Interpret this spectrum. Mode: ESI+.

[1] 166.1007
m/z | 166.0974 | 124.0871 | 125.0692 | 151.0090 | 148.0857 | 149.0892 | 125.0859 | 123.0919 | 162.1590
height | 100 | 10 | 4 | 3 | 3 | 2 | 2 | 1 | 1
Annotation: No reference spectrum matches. No formula scored well. Elutes at 9.3 min.

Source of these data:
Organism: Homo sapiens
Acquired on: maXis
Preparation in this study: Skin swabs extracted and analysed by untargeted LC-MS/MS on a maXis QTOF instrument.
This injection: clinical group: psoriasis; material: skin swab
Data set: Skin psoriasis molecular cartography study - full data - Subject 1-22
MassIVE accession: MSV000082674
